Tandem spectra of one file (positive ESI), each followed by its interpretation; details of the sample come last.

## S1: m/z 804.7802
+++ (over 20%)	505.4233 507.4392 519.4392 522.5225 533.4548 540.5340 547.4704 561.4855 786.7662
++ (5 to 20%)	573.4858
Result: Neutral losses: H2O to 786.7662. Assigned ions: 786.7662 C52H100NO3+, 540.5340 C34H70NO3+, 522.5225 C34H68NO2+, 507.4392 C32H59O4+. Ion formula probably C52H102NO4+. (p = 0.53). It comes off at 585 s.
Candidates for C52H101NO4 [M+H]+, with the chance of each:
CCCCCCCCC=CCCCCCCCC(=O)OCC(NC(=O)CCCCCCCCCCCCCCC)C(O)CCCCCCCCCCCCCCC (in silico) (0.14)
something else (0.86)

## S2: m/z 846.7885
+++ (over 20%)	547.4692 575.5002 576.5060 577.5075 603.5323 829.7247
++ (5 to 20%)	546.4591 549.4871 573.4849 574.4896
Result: Ion formula probably C54H104NO5+. It comes off at 605 s.

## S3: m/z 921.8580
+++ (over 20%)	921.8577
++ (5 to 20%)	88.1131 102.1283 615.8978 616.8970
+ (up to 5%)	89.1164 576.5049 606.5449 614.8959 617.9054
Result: Fragments with one fitting formula: 102.1283 C6H16N+, 88.1131 C5H14N+. It comes off at 624 s.

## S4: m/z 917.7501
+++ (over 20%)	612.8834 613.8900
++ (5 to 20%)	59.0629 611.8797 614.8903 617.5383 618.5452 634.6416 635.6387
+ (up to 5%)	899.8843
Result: Composition C58H102NaO6+; not identified further. Another ion of the same compound would help confirm this. It comes off at 628 s.

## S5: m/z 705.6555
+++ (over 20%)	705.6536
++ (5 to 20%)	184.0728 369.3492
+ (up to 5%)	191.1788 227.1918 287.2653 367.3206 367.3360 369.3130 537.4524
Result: Unassigned. It comes off at 677 s.

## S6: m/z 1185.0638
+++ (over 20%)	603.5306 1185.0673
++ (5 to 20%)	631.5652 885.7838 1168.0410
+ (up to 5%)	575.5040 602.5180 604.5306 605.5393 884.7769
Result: Neutral losses: NH3 to 1168.0410. Ion formula probably C75H140NO8+. The selected precursor is its M+2 isotope peak. It comes off at 688 s.

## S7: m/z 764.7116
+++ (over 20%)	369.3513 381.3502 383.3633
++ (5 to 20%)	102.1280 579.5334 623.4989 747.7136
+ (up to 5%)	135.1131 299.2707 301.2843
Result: Ion formula probably C48H94NO5+. It comes off at 711 s.

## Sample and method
Sample: method: positive mode QTOF lipidomics; run type: pooled QC
Title: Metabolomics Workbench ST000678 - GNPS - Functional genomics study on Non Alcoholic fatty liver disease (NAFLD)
